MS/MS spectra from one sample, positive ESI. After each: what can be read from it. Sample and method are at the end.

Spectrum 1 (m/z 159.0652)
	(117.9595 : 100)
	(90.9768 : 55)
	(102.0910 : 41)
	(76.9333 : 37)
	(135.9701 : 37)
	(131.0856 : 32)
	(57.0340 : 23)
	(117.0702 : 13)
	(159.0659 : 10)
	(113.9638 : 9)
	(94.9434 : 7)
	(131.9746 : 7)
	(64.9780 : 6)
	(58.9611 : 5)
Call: Likely inorganic or metal-containing ion. This scan alone may not settle the call. Confidence 0.78. Observed at 328 s.

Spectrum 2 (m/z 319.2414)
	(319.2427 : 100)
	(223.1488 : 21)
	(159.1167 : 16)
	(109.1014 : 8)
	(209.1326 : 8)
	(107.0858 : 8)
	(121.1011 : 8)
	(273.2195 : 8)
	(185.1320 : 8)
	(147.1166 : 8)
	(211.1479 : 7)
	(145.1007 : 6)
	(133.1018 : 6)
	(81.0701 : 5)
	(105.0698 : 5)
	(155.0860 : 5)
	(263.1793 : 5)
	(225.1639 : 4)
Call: Best ion formula, uncertain: C24H31+. Confidence 0.57. Observed at 316 s.
Fragment ions: 81.0701 = C6H9+; 105.0698 = C8H9+; 107.0858 = C8H11+; 109.1014 = C8H13+; 121.1011 = C9H13+; 133.1018 = C10H13+; 145.1007 = C11H13+; 147.1166 = C11H15+; 155.0860 = C12H11+; 159.1167 = C12H15+; 185.1320 = C14H17+; 209.1326 = C16H17+; 211.1479 = C16H19+; 223.1488 = C17H19+ (loss of C7H12); 225.1639 = C17H21+ (loss of C7H10); 263.1793 = C20H23+ (loss of C4H8); 319.2427 = precursor

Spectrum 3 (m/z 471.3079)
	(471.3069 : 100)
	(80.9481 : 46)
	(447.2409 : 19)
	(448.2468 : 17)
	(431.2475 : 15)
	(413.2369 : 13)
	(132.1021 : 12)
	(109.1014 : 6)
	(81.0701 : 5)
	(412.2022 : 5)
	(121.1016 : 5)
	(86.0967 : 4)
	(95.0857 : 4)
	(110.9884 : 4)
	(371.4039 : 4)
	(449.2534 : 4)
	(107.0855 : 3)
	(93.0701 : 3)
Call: Best ion formula, uncertain: C27H44NaO5+. Much of the strong signal is not assigned to this ion. Observed at 319 s.

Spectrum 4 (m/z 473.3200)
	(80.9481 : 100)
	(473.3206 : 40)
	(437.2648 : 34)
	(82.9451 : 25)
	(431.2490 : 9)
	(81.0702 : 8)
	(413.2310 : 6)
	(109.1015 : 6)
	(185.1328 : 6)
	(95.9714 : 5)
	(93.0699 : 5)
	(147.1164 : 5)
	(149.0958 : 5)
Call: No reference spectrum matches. No confident formula. By mass alone: 109.1015 C8H13+, 81.0702 C6H9+. Observed at 319 s.

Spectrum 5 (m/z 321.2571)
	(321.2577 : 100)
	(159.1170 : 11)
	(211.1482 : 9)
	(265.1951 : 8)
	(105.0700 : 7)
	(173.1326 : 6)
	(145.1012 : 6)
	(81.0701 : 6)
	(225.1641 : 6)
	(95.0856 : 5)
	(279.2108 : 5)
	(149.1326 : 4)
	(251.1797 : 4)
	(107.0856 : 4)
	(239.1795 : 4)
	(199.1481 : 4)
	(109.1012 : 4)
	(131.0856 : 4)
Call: Best ion formula, uncertain: C24H33+. This scan alone may not settle the call. Confidence 0.85. Observed at 306 s.
Ranked candidates for C24H36O2 [M+H-2H2O]+: 0.26 CC12CCC(O)CC1=CC(O)C1C2CCC2(C)C(C3=CCCC3)CCC12; 0.05 CC#CC(C)(O)C1CCC2C3CC=C4CC(O)CCC4(C)C3CCC21C; 0.05 CC12CCC(C3=CCCC3)CC1=CC(O)C1C2CCC2(C)C(O)CCC12; 0.03 C=CCC1(O)CC2C3CC=C4CC(O)CCC4(C)C3CCC2(C)C1=CC; 0.61 something else
Fragment ions: 81.0701 = C6H9+; 95.0856 = C7H11+; 105.0700 = C8H9+; 107.0856 = C8H11+; 109.1012 = C8H13+; 131.0856 = C10H11+; 145.1012 = C11H13+; 149.1326 = C11H17+; 159.1170 = C12H15+; 173.1326 = C13H17+; 199.1481 = C15H19+; 211.1482 = C16H19+; 225.1641 = C17H21+ (loss of C7H12); 239.1795 = C18H23+ (loss of C6H10); 251.1797 = C19H23+ (loss of C5H10); 265.1951 = C20H25+ (loss of C4H8); 279.2108 = C21H27+ (loss of C3H6); 321.2577 = precursor

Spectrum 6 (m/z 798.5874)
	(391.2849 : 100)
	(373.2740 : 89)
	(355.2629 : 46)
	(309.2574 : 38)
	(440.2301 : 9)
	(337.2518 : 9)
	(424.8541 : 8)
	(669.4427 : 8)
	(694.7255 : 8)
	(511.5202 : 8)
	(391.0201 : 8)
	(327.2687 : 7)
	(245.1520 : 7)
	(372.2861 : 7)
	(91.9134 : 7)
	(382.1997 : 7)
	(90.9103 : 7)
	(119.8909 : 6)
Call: [2M+NH4]+ of C24H38O4; probably 12-Ketolithocholic acid, CC(CCC(=O)O)C1CCC2C3CCC4CC(O)CCC4(C)C3CC(=O)C12C or a near isomer. Class: Steroids and steroid derivatives. Another ion of the same compound would help confirm this. Confidence 0.74. Observed at 327 s.
Fragment ions: 309.2574 = C23H33+; 327.2687 = C23H35O+; 337.2518 = C24H33O+; 355.2629 = C24H35O2+; 373.2740 = C24H37O3+; 391.2849 = C24H39O4+; 440.2301 = C22H34NO8+

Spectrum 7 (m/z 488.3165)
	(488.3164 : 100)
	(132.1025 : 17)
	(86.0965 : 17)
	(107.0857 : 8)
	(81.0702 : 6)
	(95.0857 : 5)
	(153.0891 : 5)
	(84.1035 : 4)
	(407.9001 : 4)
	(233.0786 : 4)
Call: [M+Na]+ of C27H47NO3S; a weak lead is CSCCNC(=O)CCC(C)C1CCC2C3CCC4CC(O)CCC4(C)C3CC(O)C12C or something close to it. Class: Steroids and steroid derivatives. Another ion of the same compound would help confirm this. Confidence 0.52. Observed at 318 s.
Fragment ions: 81.0702 = C6H9+; 86.0965 = C5H12N+; 95.0857 = C7H11+; 107.0857 = C8H11+; 132.1025 = C6H14NO2+; 153.0891 = C7H14NaO2+; 488.3164 = precursor

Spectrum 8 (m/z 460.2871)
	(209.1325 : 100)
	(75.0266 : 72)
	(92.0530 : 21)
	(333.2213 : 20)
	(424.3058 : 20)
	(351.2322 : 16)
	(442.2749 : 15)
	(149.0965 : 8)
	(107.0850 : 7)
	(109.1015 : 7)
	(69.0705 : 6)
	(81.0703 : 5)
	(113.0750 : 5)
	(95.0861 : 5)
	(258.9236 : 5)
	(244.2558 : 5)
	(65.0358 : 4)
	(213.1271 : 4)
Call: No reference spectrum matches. Formula candidates: C27H42NO3S+ (score 0.68, explains 70%). Assuming C27H42NO3S+: fragments: 351.2322 C24H31O2+, 333.2213 C24H29O+, 213.1271 C15H17O+, 209.1325 C16H17+, 149.0965 C10H13O+, 109.1015 C8H13+, 107.0850 C8H11+, 95.0861 C7H11+, 92.0530 C3H10NS+, 81.0703 C6H9+, 75.0266 C3H7S+, 69.0705 C5H9+. Observed at 320 s.

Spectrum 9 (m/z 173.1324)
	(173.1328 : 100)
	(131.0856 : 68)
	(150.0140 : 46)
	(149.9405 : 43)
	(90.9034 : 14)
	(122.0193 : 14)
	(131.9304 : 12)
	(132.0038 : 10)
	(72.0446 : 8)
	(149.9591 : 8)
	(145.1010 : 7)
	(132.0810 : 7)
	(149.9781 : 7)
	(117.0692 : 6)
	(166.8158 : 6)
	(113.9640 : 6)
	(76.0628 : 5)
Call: Best ion formula, uncertain: C13H17+. Possibly formed in the source. Observed at 327 s.

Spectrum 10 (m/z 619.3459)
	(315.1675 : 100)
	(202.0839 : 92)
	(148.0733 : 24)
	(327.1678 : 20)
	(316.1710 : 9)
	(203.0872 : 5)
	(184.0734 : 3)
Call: Likely Stercobilinogen, CCC1C(=O)NC(Cc2[nH]c(Cc3[nH]c(CC4NC(=O)C(C)C4CC)c(C)c3CCC(=O)O)c(CCC(=O)O)c2C)C1C (C33H48N4O6, [M+Na]+). Confidence 0.77. Observed at 308 s.
Ranked candidates for C33H48N4O6 [M+Na]+: 0.77 Stercobilinogen, CCC1C(=O)NC(Cc2[nH]c(Cc3[nH]c(CC4NC(=O)C(C)C4CC)c(C)c3CCC(=O)O)c(CCC(=O)O)c2C)C1C; 0.23 something else
Fragment ions: 148.0733 = C7H11NNaO+; 202.0839 = C10H13NNaO2+

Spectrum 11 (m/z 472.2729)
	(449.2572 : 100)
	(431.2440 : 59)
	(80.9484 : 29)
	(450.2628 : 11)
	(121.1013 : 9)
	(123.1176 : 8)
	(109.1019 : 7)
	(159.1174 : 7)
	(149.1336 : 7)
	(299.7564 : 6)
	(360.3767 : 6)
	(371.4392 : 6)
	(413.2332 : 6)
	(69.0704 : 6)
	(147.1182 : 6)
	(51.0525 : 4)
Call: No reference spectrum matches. No confident formula. By mass alone: 159.1174 C12H15+, 123.1176 C9H15+, 121.1013 C9H13+, 109.1019 C8H13+, 69.0704 C5H9+. Observed at 309 s.

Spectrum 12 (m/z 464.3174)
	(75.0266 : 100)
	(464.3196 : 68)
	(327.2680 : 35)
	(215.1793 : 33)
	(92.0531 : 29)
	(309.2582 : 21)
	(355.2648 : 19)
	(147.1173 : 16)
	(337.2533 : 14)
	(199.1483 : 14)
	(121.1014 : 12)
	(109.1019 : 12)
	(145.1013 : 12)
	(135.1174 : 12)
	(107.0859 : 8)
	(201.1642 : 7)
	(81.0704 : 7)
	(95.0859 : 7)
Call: Likely formula C27H45NO3S ([M+H]+, ion C27H46NO3S+). Confidence 0.71. Observed at 320 s.
Ranked candidates for C27H45NO3S [M+H]+: 0.12 CSCCNC(=O)CCC(C)C1CCC2C3CCC4CC(O)CCC4(C)C3CC(=O)C12C (in silico); 0.88 something else
Fragment ions: 75.0266 = C3H7S+; 81.0704 = C6H9+; 92.0531 = C3H10NS+; 95.0859 = C7H11+; 107.0859 = C8H11+; 109.1019 = C8H13+; 121.1014 = C9H13+; 135.1174 = C10H15+; 145.1013 = C11H13+; 147.1173 = C11H15+; 199.1483 = C15H19+; 201.1642 = C15H21+; 215.1793 = C16H23+; 309.2582 = C23H33+; 327.2680 = C23H35O+; 337.2533 = C24H33O+; 355.2648 = C24H35O2+; 464.3196 = precursor

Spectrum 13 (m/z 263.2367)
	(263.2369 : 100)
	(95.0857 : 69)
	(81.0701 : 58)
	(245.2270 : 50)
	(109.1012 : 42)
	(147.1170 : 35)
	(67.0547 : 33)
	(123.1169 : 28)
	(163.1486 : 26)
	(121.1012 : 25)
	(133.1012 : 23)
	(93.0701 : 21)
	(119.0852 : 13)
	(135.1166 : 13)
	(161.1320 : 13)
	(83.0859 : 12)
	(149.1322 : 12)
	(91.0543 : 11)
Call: Composition C18H31O+; not identified further. Confidence 1.00. Observed at 323 s.
Fragment ions: 67.0547 = C5H7+; 81.0701 = C6H9+; 83.0859 = C6H11+; 91.0543 = C7H7+; 93.0701 = C7H9+; 95.0857 = C7H11+; 109.1012 = C8H13+; 119.0852 = C9H11+; 121.1012 = C9H13+; 123.1169 = C9H15+; 133.1012 = C10H13+; 135.1166 = C10H15+; 147.1170 = C11H15+; 149.1322 = C11H17+; 161.1320 = C12H17+; 163.1486 = C12H19+; 245.2270 = C18H29+ (loss of H2O); 263.2369 = precursor

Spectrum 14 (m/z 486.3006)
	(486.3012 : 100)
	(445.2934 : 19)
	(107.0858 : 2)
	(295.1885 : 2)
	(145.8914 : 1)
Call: Best ion formula, uncertain: C27H45NNaO3S+. Another ion of the same compound would help confirm this. Observed at 321 s.

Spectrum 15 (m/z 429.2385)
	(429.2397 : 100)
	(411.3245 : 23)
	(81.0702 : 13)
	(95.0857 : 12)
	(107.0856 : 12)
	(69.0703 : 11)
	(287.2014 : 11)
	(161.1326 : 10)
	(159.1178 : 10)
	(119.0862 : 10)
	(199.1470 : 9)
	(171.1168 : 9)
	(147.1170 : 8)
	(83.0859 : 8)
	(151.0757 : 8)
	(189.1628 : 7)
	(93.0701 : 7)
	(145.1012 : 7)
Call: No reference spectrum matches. No confident formula. By mass alone: 171.1168 C13H15+, 161.1326 C12H17+, 151.0757 C9H11O2+, 147.1170 C11H15+, 145.1012 C11H13+, 119.0862 C9H11+, 107.0856 C8H11+, 95.0857 C7H11+, 93.0701 C7H9+, 83.0859 C6H11+, 81.0702 C6H9+, 69.0703 C5H9+. Observed at 325 s.

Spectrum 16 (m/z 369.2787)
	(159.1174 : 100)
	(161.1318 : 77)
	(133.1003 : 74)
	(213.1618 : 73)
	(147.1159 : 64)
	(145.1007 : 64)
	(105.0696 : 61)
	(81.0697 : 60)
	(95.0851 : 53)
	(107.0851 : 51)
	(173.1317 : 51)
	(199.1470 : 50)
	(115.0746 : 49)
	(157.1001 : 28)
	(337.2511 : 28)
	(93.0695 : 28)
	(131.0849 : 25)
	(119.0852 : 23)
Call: Likely formula C25H40O4 ([M+H-2H2O]+, ion C25H37O2+). Class: Steroids and steroid derivatives. Confidence 0.86. Observed at 317 s.
Fragment ions: 81.0697 = C6H9+; 93.0695 = C7H9+; 95.0851 = C7H11+; 105.0696 = C8H9+; 107.0851 = C8H11+; 115.0746 = C6H11O2+; 119.0852 = C9H11+; 131.0849 = C10H11+; 145.1007 = C11H13+; 159.1174 = C12H15+; 161.1318 = C12H17+; 173.1317 = C13H17+

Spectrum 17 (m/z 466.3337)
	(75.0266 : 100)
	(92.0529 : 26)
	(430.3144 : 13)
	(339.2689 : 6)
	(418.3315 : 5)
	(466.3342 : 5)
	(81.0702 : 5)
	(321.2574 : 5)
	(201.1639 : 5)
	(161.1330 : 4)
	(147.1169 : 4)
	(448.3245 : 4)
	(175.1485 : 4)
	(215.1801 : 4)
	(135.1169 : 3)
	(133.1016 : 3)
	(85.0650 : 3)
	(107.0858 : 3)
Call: [M+H]+ of C27H47NO3S; a weak lead is CSCCNC(=O)CCC(C)C1CCC2C3CCC4CC(O)CCC4(C)C3CC(O)C12C or something close to it. Class: Steroids and steroid derivatives. Confidence 0.52. Observed at 317 s.
Ranked candidates for C27H47NO3S [M+H]+: 0.25 CSCCNC(=O)CCC(C)C1CCC2C3CCC4CC(O)CCC4(C)C3CC(O)C12C; 0.19 CSCCNC(=O)CCC(C)C1CCC2C3C(O)CC4CC(O)CCC4(C)C3CCC12C; 0.56 something else
Fragment ions: 75.0266 = C3H7S+; 81.0702 = C6H9+; 92.0529 = C3H10NS+; 147.1169 = C11H15+; 161.1330 = C12H17+; 201.1639 = C15H21+; 321.2574 = C24H33+; 339.2689 = C24H35O+; 418.3315 = C26H44NO3+ (loss of CH4S); 430.3144 = C27H44NOS+ (loss of 2 H2O); 466.3342 = precursor

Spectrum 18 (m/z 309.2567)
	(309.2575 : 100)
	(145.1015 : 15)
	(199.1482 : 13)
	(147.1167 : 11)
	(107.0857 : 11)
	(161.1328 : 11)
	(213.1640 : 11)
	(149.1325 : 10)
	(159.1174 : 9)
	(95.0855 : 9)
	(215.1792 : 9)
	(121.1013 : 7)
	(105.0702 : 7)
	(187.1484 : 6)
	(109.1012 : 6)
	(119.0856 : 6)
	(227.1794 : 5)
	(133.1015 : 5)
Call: Best ion formula, uncertain: C23H33+. This scan alone may not settle the call. Confidence 0.86. Observed at 314 s.
Fragment ions: 95.0855 = C7H11+; 105.0702 = C8H9+; 107.0857 = C8H11+; 109.1012 = C8H13+; 119.0856 = C9H11+; 121.1013 = C9H13+; 133.1015 = C10H13+; 145.1015 = C11H13+; 147.1167 = C11H15+; 149.1325 = C11H17+; 159.1174 = C12H15+; 161.1328 = C12H17+; 187.1484 = C14H19+; 199.1482 = C15H19+; 213.1640 = C16H21+ (loss of C7H12); 215.1792 = C16H23+ (loss of C7H10); 227.1794 = C17H23+ (loss of C6H10); 309.2575 = precursor

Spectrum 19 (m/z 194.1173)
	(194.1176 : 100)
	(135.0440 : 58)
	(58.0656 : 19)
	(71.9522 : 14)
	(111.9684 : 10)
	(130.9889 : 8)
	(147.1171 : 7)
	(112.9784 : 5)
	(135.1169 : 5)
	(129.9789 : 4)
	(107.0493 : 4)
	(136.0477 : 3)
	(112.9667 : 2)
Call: Likely formula C11H16NO2 ([M]+, ion C11H16NO2+). Confidence 0.80. Observed at 312 s.
Ranked candidates for C11H16NO2 [M]+: 0.48 (4-carboxyphenyl)methyl-trimethylazanium, C[N+](C)(C)Cc1ccc(C(=O)O)cc1; 0.03 (3-carboxyphenyl)methyl-trimethylazanium, C[N+](C)(C)Cc1cccc(C(=O)O)c1; 0.49 something else
Fragment ions: 58.0656 = C3H8N+; 107.0493 = C7H7O+ (loss of C4H9NO); 135.0440 = C8H7O2+ (loss of C3H9N); 135.1169 = C10H15+ (loss of CHNO2); 194.1176 = precursor

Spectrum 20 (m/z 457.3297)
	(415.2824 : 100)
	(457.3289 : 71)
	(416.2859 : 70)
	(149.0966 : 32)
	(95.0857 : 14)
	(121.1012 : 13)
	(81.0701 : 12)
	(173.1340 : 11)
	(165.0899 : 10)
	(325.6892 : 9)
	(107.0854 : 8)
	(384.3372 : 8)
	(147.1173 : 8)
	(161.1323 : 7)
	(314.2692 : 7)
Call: Best ion formula, uncertain: C29H45O4+. This scan alone may not settle the call. Observed at 321 s.

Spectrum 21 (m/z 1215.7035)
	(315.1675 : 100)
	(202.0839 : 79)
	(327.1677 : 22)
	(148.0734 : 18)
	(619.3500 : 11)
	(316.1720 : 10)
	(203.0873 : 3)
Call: Best ion formula, uncertain: C66H96N8NaO12+. Class: Tetrapyrroles and derivatives. Confidence 0.88. Observed at 311 s.
Ranked candidates for C33H48N4O6 [2M+Na]+: 0.30 Stercobilinogen, CCC1C(=O)NC(Cc2[nH]c(Cc3[nH]c(CC4NC(=O)C(C)C4CC)c(C)c3CCC(=O)O)c(CCC(=O)O)c2C)C1C; 0.70 something else
Fragment ions: 148.0734 = C7H11NNaO+

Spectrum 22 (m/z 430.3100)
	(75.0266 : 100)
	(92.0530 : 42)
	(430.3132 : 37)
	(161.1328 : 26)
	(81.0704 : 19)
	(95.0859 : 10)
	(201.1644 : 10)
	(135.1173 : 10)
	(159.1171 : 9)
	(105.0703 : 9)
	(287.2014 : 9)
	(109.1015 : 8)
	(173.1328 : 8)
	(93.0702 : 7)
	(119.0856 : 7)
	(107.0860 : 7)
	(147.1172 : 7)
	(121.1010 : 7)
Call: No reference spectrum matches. No confident formula. By mass alone: 173.1328 C13H17+, 161.1328 C12H17+, 159.1171 C12H15+, 147.1172 C11H15+, 135.1173 C10H15+, 121.1010 C9H13+, 119.0856 C9H11+, 109.1015 C8H13+, 107.0860 C8H11+, 105.0703 C8H9+, 95.0859 C7H11+, 93.0702 C7H9+, 81.0704 C6H9+. Observed at 319 s.

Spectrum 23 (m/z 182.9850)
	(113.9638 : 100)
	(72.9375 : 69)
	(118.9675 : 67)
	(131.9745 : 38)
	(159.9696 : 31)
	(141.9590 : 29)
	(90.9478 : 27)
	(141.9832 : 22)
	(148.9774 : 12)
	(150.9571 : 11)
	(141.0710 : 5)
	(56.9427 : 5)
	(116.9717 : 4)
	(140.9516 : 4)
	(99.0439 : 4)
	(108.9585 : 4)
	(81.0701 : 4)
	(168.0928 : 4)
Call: Likely inorganic or metal-containing ion. Confidence 0.80. Observed at 318 s.

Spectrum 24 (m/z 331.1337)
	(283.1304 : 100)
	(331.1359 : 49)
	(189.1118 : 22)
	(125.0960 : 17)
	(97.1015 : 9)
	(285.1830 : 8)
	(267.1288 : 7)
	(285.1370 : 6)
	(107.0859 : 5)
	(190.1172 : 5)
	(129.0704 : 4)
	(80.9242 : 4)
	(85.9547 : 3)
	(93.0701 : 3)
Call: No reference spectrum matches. No confident formula. Losses from the precursor: CH4S to 283.1304. By mass alone: 125.0960 C8H13O+, 107.0859 C8H11+, 97.1015 C7H13+. Observed at 322 s.

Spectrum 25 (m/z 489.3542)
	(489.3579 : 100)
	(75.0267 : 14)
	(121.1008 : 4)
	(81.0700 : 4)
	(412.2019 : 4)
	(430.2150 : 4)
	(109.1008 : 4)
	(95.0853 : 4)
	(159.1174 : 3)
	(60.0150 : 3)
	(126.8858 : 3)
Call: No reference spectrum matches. No confident formula. By mass alone: 159.1174 C12H15+, 121.1008 C9H13+, 109.1008 C8H13+, 95.0853 C7H11+, 81.0700 C6H9+. Observed at 322 s.

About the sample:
Sample origin: Rattus norvegicus
MS platform: Q Exactive
Preparation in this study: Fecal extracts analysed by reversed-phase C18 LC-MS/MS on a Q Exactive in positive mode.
Setting: normal light-dark cycle
Material: feces
Treatment: prebiotic diet
Dataset: ONR Primary - Rat - fecal
Tags: ONR, Stool, metabolomics, sleep, GNPS
